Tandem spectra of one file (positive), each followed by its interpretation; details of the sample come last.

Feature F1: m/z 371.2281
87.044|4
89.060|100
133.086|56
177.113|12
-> [M+H]+ of C16H34O9; best candidate, uncertain: Octaethylene glycol, OCCOCCOCCOCCOCCOCCOCCOCCO. Class: Organooxygen compounds. Estimated probability 0.70. RT 6.7 min.
Peak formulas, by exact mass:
- 89.060: C4H9O2+
- 87.044: C4H7O2+
Chance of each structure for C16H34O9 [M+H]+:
- Octaethylene glycol, OCCOCCOCCOCCOCCOCCOCCOCCO: 0.70
- none of these: 0.30

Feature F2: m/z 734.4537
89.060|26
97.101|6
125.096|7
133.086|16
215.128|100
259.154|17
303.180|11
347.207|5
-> Ion C33H68NO16+, likely [M+NH4]+ of C33H64O16; structure open. Estimated probability 0.87. RT 6.9 min.
Peak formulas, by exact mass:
- 347.207: C17H31O7+
- 303.180: C15H27O6+
- 259.154: C13H23O5+
- 215.128: C11H19O4+
- 125.096: C8H13O+
- 97.101: C7H13+
- 89.060: C4H9O2+

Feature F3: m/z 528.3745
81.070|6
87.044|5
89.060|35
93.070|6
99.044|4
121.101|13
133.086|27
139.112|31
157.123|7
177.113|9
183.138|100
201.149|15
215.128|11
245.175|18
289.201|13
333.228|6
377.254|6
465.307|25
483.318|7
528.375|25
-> Ion C25H54NO10+, likely [M+NH4]+ of C25H50O10; structure open. Estimated probability 0.87. RT 6.9 min.
Peak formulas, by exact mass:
- 528.375: C25H54NO10+ precursor
- 483.318: C23H47O10+ (C2H7N lost)
- 465.307: C23H45O9+ (C2H9NO lost)
- 289.201: C15H29O5+
- 245.175: C13H25O4+
- 215.128: C11H19O4+
- 201.149: C11H21O3+
- 183.138: C11H19O2+
- 157.123: C9H17O2+
- 139.112: C9H15O+
- 121.101: C9H13+
- 99.044: C5H7O2+
- 93.070: C7H9+
- 89.060: C4H9O2+
- 87.044: C4H7O2+
- 81.070: C6H9+

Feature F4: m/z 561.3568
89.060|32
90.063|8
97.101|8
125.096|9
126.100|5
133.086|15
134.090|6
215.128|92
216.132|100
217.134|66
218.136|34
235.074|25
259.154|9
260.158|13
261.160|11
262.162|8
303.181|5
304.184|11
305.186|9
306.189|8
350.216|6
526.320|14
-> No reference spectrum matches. No formula scored well. Mass differences fit H2O + NH3 to 526.320. By mass alone: 125.096 C8H13O+, 97.101 C7H13+, 89.060 C4H9O2+. Commonly read as 89.060 (polyethylene glycol unit), though other structures fit. RT 6.7 min.

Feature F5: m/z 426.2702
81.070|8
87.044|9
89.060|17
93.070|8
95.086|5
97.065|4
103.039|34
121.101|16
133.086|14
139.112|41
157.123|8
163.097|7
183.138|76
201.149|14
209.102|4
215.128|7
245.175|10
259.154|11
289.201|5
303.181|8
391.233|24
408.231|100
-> Ion C19H40NO9+, likely [M+NH4]+ of C19H36O9; structure open. This scan alone may not settle the call. Estimated probability 0.87. RT 6.8 min.
Peak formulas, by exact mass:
- 391.233: C19H35O8+ (H2O + NH3 lost)
- 289.201: C15H29O5+
- 245.175: C13H25O4+
- 215.128: C11H19O4+
- 209.102: C8H17O6+
- 201.149: C11H21O3+
- 183.138: C11H19O2+
- 163.097: C7H15O4+
- 157.123: C9H17O2+
- 139.112: C9H15O+
- 121.101: C9H13+
- 103.039: C4H7O3+
- 97.065: C6H9O+
- 95.086: C7H11+
- 93.070: C7H9+
- 89.060: C4H9O2+
- 87.044: C4H7O2+
- 81.070: C6H9+

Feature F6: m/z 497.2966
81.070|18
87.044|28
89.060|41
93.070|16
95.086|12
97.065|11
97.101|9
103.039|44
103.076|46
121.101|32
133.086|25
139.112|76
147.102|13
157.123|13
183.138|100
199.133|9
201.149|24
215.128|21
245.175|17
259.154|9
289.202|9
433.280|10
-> Ion formula probably C23H45O11+. Estimated probability 0.55. RT 7.1 min.
Peak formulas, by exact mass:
- 433.280: C22H41O8+ (CH2O2 + H2O lost)
- 289.202: C15H29O5+
- 259.154: C13H23O5+
- 245.175: C13H25O4+
- 215.128: C11H19O4+
- 201.149: C11H21O3+
- 199.133: C11H19O3+
- 183.138: C11H19O2+
- 157.123: C9H17O2+
- 147.102: C7H15O3+
- 139.112: C9H15O+
- 121.101: C9H13+
- 103.076: C5H11O2+
- 103.039: C4H7O3+
- 97.101: C7H13+
- 97.065: C6H9O+
- 95.086: C7H11+
- 93.070: C7H9+
- 89.060: C4H9O2+
- 87.044: C4H7O2+
- 81.070: C6H9+
Chance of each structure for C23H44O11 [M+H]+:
- CCCCCCC(=O)OCCOCCOCCOCCOCCOCCOCCOCC(=O)O: 0.10
- C=CCOCCOCCOCCOCCOCCOCCOCCOCCOCCC(=O)OC: 0.04
- none of these: 0.86

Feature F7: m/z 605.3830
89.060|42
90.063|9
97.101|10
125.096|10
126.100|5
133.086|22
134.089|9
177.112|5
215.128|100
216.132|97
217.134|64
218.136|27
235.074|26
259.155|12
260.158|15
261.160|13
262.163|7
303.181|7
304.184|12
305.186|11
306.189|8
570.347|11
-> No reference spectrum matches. No formula scored well. Mass differences fit H2O + NH3 to 570.347. By mass alone: 125.096 C8H13O+, 97.101 C7H13+, 89.060 C4H9O2+. Commonly read as 89.060 (polyethylene glycol unit), though other structures fit. RT 6.8 min.

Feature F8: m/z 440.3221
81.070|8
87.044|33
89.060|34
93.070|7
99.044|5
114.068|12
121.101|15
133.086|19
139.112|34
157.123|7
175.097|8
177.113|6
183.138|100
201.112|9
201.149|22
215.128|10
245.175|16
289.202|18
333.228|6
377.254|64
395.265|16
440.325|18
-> Ion C21H46NO8+, likely [M+NH4]+ of C21H42O8; structure open. Estimated probability 0.86. RT 6.7 min.
Peak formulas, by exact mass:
- 440.325: C21H46NO8+ precursor
- 395.265: C19H39O8+ (C2H7N lost)
- 377.254: C19H37O7+ (C2H9NO lost)
- 215.128: C11H19O4+
- 201.149: C11H21O3+
- 201.112: C10H17O4+
- 183.138: C11H19O2+
- 175.097: C8H15O4+
- 157.123: C9H17O2+
- 139.112: C9H15O+
- 121.101: C9H13+
- 99.044: C5H7O2+
- 93.070: C7H9+
- 89.060: C4H9O2+
- 87.044: C4H7O2+
- 81.070: C6H9+

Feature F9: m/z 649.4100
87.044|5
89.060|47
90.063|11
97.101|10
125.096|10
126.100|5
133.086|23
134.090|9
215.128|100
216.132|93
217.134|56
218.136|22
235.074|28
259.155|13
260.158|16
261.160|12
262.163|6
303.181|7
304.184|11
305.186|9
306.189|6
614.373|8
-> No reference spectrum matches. No formula scored well. By mass alone: 125.096 C8H13O+, 97.101 C7H13+, 89.060 C4H9O2+. Commonly read as 89.060 (polyethylene glycol unit), though other structures fit. RT 6.8 min.

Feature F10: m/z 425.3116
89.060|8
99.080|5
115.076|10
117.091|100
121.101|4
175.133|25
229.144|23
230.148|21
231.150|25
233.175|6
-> Likely PPG (7), CC(O)COC(C)COC(C)COC(C)COC(C)COC(C)COC(C)CO or a close isomer (C21H44O8, [M+H]+). Class: Organooxygen compounds. Estimated probability 0.72. RT 7.0 min.
Peak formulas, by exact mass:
- 233.175: C12H25O4+
- 229.144: C12H21O4+
- 175.133: C9H19O3+
- 121.101: C9H13+
- 117.091: C6H13O2+
- 115.076: C6H11O2+
- 99.080: C6H11O+
- 89.060: C4H9O2+
Chance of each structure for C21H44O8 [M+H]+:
- PPG (7), CC(O)COC(C)COC(C)COC(C)COC(C)COC(C)COC(C)CO: 0.32
- OCCCOCCCOCCCOCCCOCCCOCCCOCCCO: 0.05
- CC(O)COCC(C)OCC(C)OCC(C)OCC(C)OCC(C)OCC(C)O: 0.04
- none of these: 0.59

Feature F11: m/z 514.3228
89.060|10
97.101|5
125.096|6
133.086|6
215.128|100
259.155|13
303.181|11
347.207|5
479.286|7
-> Ion C23H48NO11+, likely [M+NH4]+ of C23H44O11; structure open. Estimated probability 0.88. RT 6.6 min.
Peak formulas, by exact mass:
- 479.286: C23H43O10+ (H2O + NH3 lost)
- 259.155: C13H23O5+
- 215.128: C11H19O4+
- 125.096: C8H13O+
- 97.101: C7H13+
- 89.060: C4H9O2+
Chance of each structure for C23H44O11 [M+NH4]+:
- O=C(O)CCCCCCCC(=O)OCCOCCOCCOCCOCCOCCOCCO (in silico): 0.15
- O=C(CCCCCCCC(=O)OCCOCCOCCOCCO)OCCOCCOCCO (in silico): 0.07
- none of these: 0.78

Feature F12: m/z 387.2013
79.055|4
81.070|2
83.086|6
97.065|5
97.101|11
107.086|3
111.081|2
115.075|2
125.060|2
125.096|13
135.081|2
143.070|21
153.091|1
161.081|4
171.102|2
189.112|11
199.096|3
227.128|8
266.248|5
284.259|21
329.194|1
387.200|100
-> Ion formula probably C19H31O8+. Estimated probability 0.81. RT 6.9 min.
Peak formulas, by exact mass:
- 387.200: C19H31O8+ precursor
- 227.128: C12H19O4+
- 199.096: C10H15O4+
- 189.112: C9H17O4+
- 171.102: C9H15O3+
- 161.081: C7H13O4+
- 153.091: C9H13O2+
- 143.070: C7H11O3+
- 135.081: C9H11O+
- 125.096: C8H13O+
- 125.060: C7H9O2+
- 115.075: C6H11O2+
- 111.081: C7H11O+
- 107.086: C8H11+
- 97.101: C7H13+
- 97.065: C6H9O+
- 83.086: C6H11+
- 81.070: C6H9+
- 79.055: C6H7+

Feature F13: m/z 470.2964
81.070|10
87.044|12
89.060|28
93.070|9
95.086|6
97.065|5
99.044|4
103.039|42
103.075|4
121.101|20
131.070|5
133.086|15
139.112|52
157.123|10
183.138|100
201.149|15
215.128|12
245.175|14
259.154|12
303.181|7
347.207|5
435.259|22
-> Ion C21H44NO10+, likely [M+NH4]+ of C21H40O10; structure open. Estimated probability 0.85. RT 6.9 min.
Peak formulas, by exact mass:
- 435.259: C21H39O9+ (H2O + NH3 lost)
- 245.175: C13H25O4+
- 215.128: C11H19O4+
- 201.149: C11H21O3+
- 183.138: C11H19O2+
- 157.123: C9H17O2+
- 139.112: C9H15O+
- 131.070: C6H11O3+
- 121.101: C9H13+
- 103.075: C5H11O2+
- 103.039: C4H7O3+
- 99.044: C5H7O2+
- 97.065: C6H9O+
- 95.086: C7H11+
- 93.070: C7H9+
- 89.060: C4H9O2+
- 87.044: C4H7O2+
- 81.070: C6H9+

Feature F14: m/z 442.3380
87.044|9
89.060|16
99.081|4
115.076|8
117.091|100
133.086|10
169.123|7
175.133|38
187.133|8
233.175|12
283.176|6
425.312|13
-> [M+NH4]+ of C21H44O8; best candidate, uncertain: PPG (7), CC(O)COC(C)COC(C)COC(C)COC(C)COC(C)COC(C)CO. Class: Organooxygen compounds. Estimated probability 0.65. RT 6.9 min.
Peak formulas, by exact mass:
- 425.312: C21H45O8+ (NH3 lost)
- 283.176: C12H27O7+
- 233.175: C12H25O4+
- 187.133: C10H19O3+
- 175.133: C9H19O3+
- 169.123: C10H17O2+
- 117.091: C6H13O2+
- 115.076: C6H11O2+
- 99.081: C6H11O+
- 89.060: C4H9O2+
- 87.044: C4H7O2+
Chance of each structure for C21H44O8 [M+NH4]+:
- PPG (7), CC(O)COC(C)COC(C)COC(C)COC(C)COC(C)COC(C)CO: 0.65
- CC(O)COCC(C)OCC(C)OCC(C)OCC(C)OCC(C)OCC(C)O: 0.04
- none of these: 0.31

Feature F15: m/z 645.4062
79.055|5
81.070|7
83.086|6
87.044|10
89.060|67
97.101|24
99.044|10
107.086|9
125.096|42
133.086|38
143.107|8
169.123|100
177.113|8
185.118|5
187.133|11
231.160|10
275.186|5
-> Ion formula probably C30H61O14+. Estimated probability 0.53. RT 6.7 min.
Peak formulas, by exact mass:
- 275.186: C14H27O5+
- 231.160: C12H23O4+
- 187.133: C10H19O3+
- 185.118: C10H17O3+
- 169.123: C10H17O2+
- 143.107: C8H15O2+
- 125.096: C8H13O+
- 107.086: C8H11+
- 99.044: C5H7O2+
- 97.101: C7H13+
- 89.060: C4H9O2+
- 87.044: C4H7O2+
- 83.086: C6H11+
- 81.070: C6H9+
- 79.055: C6H7+

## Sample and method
Source given for the study: environmental samples
Mass spectrometer: Q Exactive
Material: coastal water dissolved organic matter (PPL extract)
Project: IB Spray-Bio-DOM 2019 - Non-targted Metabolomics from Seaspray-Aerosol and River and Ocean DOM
